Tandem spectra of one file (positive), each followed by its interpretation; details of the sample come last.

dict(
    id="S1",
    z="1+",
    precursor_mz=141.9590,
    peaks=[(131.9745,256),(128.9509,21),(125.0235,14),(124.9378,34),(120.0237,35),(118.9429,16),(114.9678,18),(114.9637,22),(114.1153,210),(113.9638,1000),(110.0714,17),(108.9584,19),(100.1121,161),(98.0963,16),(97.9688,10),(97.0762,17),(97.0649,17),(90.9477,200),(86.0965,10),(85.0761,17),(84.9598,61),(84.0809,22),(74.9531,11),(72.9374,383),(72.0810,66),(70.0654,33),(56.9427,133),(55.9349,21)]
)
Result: Likely inorganic or metal-containing ion. (p = 0.80). Elutes at 0.4 min.

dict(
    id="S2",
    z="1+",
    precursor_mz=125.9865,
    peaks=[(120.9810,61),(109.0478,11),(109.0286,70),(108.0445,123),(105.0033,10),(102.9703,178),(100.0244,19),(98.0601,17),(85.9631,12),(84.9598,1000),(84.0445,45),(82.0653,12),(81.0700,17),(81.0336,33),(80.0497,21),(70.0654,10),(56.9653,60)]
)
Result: Probably not a sample metabolite as such: calcium adduct ion, CaC3H4NO2+. (p = 0.65). Elutes at 0.4 min.

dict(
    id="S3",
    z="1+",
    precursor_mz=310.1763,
    peaks=[(310.1761,351,"C15H24N3O4+ (precursor)"),(261.2659,16),(214.1271,123),(213.1236,1000,"C10H17N2O3+"),(202.0865,21),(196.1169,29),(195.1132,148,"C10H15N2O2+"),(182.0815,127,"C9H12NO3+"),(167.1179,34),(166.0857,18),(165.0547,126,"C9H9O3+"),(147.0442,25),(142.0473,18),(136.0761,136,"C8H10NO+"),(130.0501,35),(126.0552,259,"C6H8NO2+"),(123.0441,29),(116.0708,249,"C5H10NO2+"),(114.1122,16),(102.0549,23),(98.0601,208,"C5H8NO+"),(91.8904,21),(86.0966,23),(84.0808,88,"C5H10N+"),(84.0444,73,"C4H6NO+"),(71.0687,30),(70.0654,834,"C4H8N+"),(60.0448,18)]
)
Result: Likely Pro-Pro-Pro, O=C(O)C1CCCN1C(=O)C1CCCN1C(=O)C1CCCN1 or a close isomer (C15H23N3O4, [M+H]+). Likely class: Polypeptides. (p = 0.77). Elutes at 0.6 min.
Candidates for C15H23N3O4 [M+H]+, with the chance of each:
  Pro-Pro-Pro, O=C(O)C1CCCN1C(=O)C1CCCN1C(=O)C1CCCN1 0.77
  other 0.23

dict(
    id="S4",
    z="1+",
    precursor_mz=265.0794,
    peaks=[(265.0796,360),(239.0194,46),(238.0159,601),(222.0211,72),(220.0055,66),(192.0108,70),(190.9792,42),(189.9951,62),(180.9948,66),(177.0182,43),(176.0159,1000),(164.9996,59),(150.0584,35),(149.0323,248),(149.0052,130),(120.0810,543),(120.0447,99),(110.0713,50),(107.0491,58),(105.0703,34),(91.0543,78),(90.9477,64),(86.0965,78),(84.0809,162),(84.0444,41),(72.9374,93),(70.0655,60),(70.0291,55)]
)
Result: Composition C10H14N2NaO5+; not identified further. Much of the strong signal is not assigned to this ion. Elutes at 0.5 min.

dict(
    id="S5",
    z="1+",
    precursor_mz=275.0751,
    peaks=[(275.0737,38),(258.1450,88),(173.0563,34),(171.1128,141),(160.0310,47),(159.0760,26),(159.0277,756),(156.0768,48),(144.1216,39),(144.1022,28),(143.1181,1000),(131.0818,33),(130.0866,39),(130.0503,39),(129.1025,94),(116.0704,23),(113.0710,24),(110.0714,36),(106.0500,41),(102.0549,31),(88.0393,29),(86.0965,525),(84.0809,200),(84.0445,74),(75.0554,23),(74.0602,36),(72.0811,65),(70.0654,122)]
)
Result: Composition C10H12N4NaO4+; not identified further. Elutes at 0.4 min.

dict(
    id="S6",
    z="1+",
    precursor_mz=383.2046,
    peaks=[(383.2050,1000,"C16H27N6O5+ (precursor)"),(286.1509,186,"C11H20N5O4+"),(285.0694,98),(284.0851,91),(269.1112,138,"C10H15N5O4+•"),(268.1404,580,"C11H18N5O3+"),(240.1456,123,"C10H18N5O2+"),(224.8480,75),(221.1209,67),(213.1239,103,"C10H17N2O3+"),(209.0923,133,"C10H13N2O3+"),(156.0768,158,"C6H10N3O2+"),(142.9484,216),(136.0761,106,"C8H10NO+"),(131.9131,85),(130.0867,140,"C6H12NO2+"),(120.0810,206,"C8H10N+"),(116.0708,667,"C5H10NO2+"),(115.0866,84,"C5H11N2O+"),(113.0708,75,"C5H9N2O+"),(112.0870,164,"C5H10N3+"),(110.0714,580,"C5H8N3+"),(84.0809,296,"C5H10N+"),(84.0445,170,"C4H6NO+"),(72.0809,79,"C4H10N+"),(70.0655,826,"C4H8N+"),(68.0772,61),(60.0448,84,"C2H6NO+")]
)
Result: Ion C16H27N6O5+, likely [M+H]+ of C16H26N6O5; structure open. (p = 0.80). Elutes at 0.5 min.
Candidates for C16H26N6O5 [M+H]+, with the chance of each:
  N=C(N)NCCCC(NC(=O)C1CCC(=O)N1)C(=O)N1CCCC1C(=O)O (in silico) 0.15
  other 0.85

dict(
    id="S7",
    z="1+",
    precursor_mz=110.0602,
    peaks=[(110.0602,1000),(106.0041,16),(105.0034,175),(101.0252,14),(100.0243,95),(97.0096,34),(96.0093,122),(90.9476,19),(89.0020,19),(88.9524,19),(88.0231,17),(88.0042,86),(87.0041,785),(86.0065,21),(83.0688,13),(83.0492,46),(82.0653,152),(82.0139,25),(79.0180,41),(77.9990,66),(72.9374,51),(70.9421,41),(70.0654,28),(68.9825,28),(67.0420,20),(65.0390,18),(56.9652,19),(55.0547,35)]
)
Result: Composition C6H8NO+; not identified further. Possibly formed in the source. Elutes at 0.6 min.

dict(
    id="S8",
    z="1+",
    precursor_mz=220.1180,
    peaks=[(220.1179,365,"C9H18NO5+ (precursor)"),(203.1112,33),(202.1078,303,"C9H16NO4+"),(185.1007,42),(184.0970,220,"C9H14NO3+"),(175.0869,508),(174.1126,36),(173.1289,120),(158.0598,113),(157.0763,42),(142.0864,66,"C7H12NO2+"),(132.1023,192,"C6H14NO2+"),(130.0656,37),(124.0759,130,"C7H10NO+"),(116.0345,158,"C4H6NO3+ from *C(=O)NCCC(=O)O"),(113.0599,39),(103.0753,32),(98.0238,62,"C4H4NO2+"),(91.0584,39),(90.9766,123),(90.0550,1000,"C3H8NO2+"),(86.0965,229,"C5H12N+"),(85.0650,49,"C5H9O+"),(84.0809,31),(72.0447,77,"C3H6NO+"),(70.0653,50,"C4H8N+"),(69.0702,32),(60.0448,338,"C2H6NO+")]
)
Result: Likely pantothenic acid, CC(C)(CO)C(O)C(=O)NCCC(=O)O (C9H17NO5, [M+H]+). Likely class: Organooxygen compounds. (p = 0.85). Elutes at 0.6 min.
Candidates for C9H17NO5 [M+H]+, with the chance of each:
  pantothenic acid, CC(C)(CO)C(O)C(=O)NCCC(=O)O 0.85
  other 0.15

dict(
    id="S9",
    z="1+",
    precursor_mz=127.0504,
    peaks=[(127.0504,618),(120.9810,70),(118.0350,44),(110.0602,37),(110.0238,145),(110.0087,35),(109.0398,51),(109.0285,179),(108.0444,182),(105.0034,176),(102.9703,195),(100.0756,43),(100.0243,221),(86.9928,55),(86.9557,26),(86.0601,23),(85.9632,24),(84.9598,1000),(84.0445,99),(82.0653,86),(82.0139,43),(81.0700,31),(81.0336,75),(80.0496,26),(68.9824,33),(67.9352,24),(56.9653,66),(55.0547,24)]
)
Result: Ion C5H7N2O2+, likely [M+H]+ of C5H6N2O2; structure open. Much of the strong signal is not assigned to this ion. Elutes at 0.5 min.

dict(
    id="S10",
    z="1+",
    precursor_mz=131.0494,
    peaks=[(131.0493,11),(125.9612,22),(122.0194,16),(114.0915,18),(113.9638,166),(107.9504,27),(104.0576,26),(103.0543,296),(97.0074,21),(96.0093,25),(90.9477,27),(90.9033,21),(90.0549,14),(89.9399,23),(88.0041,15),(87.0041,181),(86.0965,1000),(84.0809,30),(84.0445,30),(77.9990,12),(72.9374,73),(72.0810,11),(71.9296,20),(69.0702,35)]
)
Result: Losses from the precursor: CO to 103.0543. Small ions: 103.0543 C8H7+. Elutes at 0.5 min.

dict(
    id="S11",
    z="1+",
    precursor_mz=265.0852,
    peaks=[(265.0851,260,"C9H17N2O5S+ (precursor)"),(219.0797,310,"C8H15N2O3S+"),(217.0821,64,"C8H13N2O5+"),(172.0798,81),(171.0765,1000,"C7H11N2O3+"),(154.0501,161,"C7H8NO3+"),(150.0585,821,"C5H12NO2S+ from *NC(CCSC)C(=O)O"),(144.0657,65,"C6H10NO3+"),(140.0707,39),(134.0356,36),(133.0321,581,"C5H9O2S+ from *C(CCSC)C(=O)O"),(130.0867,37),(129.1024,38),(127.0868,40,"C6H11N2O+"),(122.0715,97),(120.0810,483,"C8H10N+"),(110.0602,63,"C6H8NO+"),(104.0530,584,"C4H10NS+"),(102.0551,56,"C4H8NO2+"),(88.0393,92,"C3H6NO2+"),(86.0965,133,"C5H12N+"),(84.0808,176,"C5H10N+"),(84.0443,52,"C4H6NO+"),(74.0240,200,"C2H4NO2+"),(72.0811,59,"C4H10N+"),(70.0655,102,"C4H8N+"),(70.0290,670,"C3H4NO+"),(56.0500,208,"C3H6N+")]
)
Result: Likely CSCCC(NC(=O)CC(N)C(=O)O)C(=O)O (C9H16N2O5S, [M+H]+). (p = 0.78). Elutes at 0.4 min.
Candidates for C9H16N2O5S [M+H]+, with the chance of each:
  CSCCC(NC(=O)CC(N)C(=O)O)C(=O)O 0.78
  other 0.22

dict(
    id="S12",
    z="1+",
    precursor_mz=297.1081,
    peaks=[(297.1080,141,"C13H17N2O6+ (precursor)"),(252.1064,76),(251.1027,483,"C12H15N2O4+"),(234.0765,41,"C12H12NO4+"),(205.0975,56,"C11H13N2O2+"),(188.0710,27),(183.0852,32),(182.0816,416,"C9H12NO3+"),(166.0725,100),(166.0578,68),(165.0548,478,"C9H9O3+"),(147.0444,91,"C9H7O2+"),(146.0602,46,"C9H8NO+"),(137.0793,97),(136.0761,1000,"C8H10NO+"),(130.0866,23),(123.0442,89,"C7H7O2+"),(120.0810,27),(119.0493,91,"C8H7O+"),(116.0708,25),(110.0713,24),(107.0492,53,"C7H7O+"),(88.0394,52,"C3H6NO2+"),(87.0442,31),(84.0810,69,"C5H10N+"),(74.0239,102,"C2H4NO2+"),(70.0654,38),(70.0291,529,"C3H4NO+")]
)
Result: [M+H]+ of C13H16N2O6; best candidate, uncertain: NC(CC(=O)NC(Cc1ccc(O)cc1)C(=O)O)C(=O)O. (p = 0.62). Elutes at 0.5 min.
Candidates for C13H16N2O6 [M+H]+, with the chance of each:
  NC(CC(=O)NC(Cc1ccc(O)cc1)C(=O)O)C(=O)O 0.62
  Aspartyltyrosine, NC(CC(=O)O)C(=O)NC(Cc1ccc(O)cc1)C(=O)O 0.09
  other 0.29

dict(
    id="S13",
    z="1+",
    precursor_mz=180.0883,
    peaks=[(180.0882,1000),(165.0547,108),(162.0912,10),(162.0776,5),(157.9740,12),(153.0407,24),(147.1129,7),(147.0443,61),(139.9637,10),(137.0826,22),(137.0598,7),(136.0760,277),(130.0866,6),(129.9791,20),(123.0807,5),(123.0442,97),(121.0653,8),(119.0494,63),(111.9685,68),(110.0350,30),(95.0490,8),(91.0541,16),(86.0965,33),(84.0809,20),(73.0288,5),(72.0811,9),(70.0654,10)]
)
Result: Ion formula probably C7H10N5O+. Elutes at 0.4 min.

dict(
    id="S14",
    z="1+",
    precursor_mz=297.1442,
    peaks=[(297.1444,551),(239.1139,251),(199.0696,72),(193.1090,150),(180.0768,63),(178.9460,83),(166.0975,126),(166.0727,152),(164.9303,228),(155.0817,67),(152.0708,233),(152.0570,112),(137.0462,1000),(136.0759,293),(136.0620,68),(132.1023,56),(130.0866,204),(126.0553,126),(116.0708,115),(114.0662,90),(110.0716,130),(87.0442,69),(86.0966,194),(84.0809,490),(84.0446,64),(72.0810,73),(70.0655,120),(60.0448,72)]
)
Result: Ion formula probably C14H21N2O5+. Another ion of the same compound would help confirm this. Elutes at 0.4 min.

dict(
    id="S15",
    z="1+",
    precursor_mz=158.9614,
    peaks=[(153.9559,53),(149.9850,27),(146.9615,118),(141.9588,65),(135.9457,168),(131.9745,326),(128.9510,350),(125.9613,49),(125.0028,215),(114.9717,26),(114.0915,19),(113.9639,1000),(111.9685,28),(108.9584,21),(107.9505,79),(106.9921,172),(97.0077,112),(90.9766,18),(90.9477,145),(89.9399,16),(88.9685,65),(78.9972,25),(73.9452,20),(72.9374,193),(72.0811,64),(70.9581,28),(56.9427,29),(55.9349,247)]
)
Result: Likely inorganic or metal-containing ion. (p = 0.80). Elutes at 0.5 min.

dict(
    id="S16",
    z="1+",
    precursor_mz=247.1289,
    peaks=[(247.1292,118,"C10H19N2O5+ (precursor)"),(229.1181,159,"C10H17N2O4+"),(224.9271,194),(213.0952,113),(212.0919,375,"C10H14NO4+"),(211.1078,62,"C10H15N2O3+"),(202.1277,71),(201.1236,766,"C9H17N2O3+"),(187.1081,219,"C8H15N2O3+"),(183.1131,148,"C9H15N2O2+"),(167.0899,104),(166.0864,511,"C9H12NO2+"),(156.1020,125,"C8H14NO2+"),(155.1177,101,"C8H15N2O+"),(142.1056,70),(141.1026,544,"C7H13N2O+"),(132.1022,662,"C6H14NO2+"),(110.0239,76,"C5H4NO2+"),(98.0238,86,"C4H4NO2+"),(88.0393,540,"C3H6NO2+"),(87.0999,101),(87.0554,190,"C3H7N2O+"),(86.0965,1000,"C5H12N+"),(84.0809,80,"C5H10N+"),(72.0811,193,"C4H10N+"),(70.0654,83,"C4H8N+"),(70.0290,79,"C3H4NO+"),(69.0702,190,"C5H9+")]
)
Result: Ion C10H19N2O5+, likely [M+H]+ of C10H18N2O5; structure open. Likely class: Carboxylic acids and derivatives. (p = 0.97). Elutes at 0.6 min.
Candidates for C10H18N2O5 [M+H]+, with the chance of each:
  Asp-Ile, CCC(C)C(NC(=O)C(N)CC(=O)O)C(=O)O 0.23
  aspartylleucine, CC(C)CC(NC(=O)C(N)CC(=O)O)C(=O)O 0.15
  other 0.62

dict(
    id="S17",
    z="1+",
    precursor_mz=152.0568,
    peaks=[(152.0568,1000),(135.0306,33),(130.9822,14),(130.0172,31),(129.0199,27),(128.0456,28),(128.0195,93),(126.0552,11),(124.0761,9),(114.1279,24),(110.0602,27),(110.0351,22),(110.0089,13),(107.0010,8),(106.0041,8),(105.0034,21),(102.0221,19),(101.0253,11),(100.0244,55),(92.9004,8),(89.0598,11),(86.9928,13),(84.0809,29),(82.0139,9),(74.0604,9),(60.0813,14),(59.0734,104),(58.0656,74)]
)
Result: Composition C5H6N5O+; not identified further. Elutes at 0.4 min.

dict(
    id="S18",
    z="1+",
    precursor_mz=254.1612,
    peaks=[(254.1611,1000,"C11H20N5O2+ (precursor)"),(237.1345,56,"C11H17N4O2+"),(212.1394,9),(196.1167,100),(195.1132,887,"C10H15N2O2+"),(194.1292,123,"C10H16N3O+"),(167.1180,64,"C9H15N2O+"),(166.1342,16),(138.0495,52),(138.0432,12),(137.0461,249,"C5H5N4O+"),(125.0711,29),(110.0714,10),(98.0600,13),(84.0808,13),(70.0654,29)]
)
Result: Tentatively Verpacamide A, NC(N)=NCCCC1NC(=O)C2CCCN2C1=O or a related isomer (C11H19N5O2, [M+H]+). Likely class: Carboxylic acids and derivatives. (p = 0.51). Elutes at 0.4 min.
Candidates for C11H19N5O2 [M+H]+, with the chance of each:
  Verpacamide A, NC(N)=NCCCC1NC(=O)C2CCCN2C1=O 0.51
  other 0.49

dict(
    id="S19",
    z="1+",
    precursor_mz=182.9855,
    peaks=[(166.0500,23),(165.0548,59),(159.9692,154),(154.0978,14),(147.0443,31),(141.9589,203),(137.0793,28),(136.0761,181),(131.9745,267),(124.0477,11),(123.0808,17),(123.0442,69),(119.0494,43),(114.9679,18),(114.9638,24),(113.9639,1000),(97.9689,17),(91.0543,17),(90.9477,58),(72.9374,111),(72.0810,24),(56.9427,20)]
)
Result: Probably not a sample metabolite as such: iron adduct ion, FeC5H7N2O2+. (p = 0.77). Elutes at 0.4 min.

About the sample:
Source: Mus musculus
MS platform: Q Exactive
Material: feces
Treatment: mono-colonized with Escherichia coli
Study: Mono-Colonized GF Reporter Mice
Tags: Germ-free, Mouse
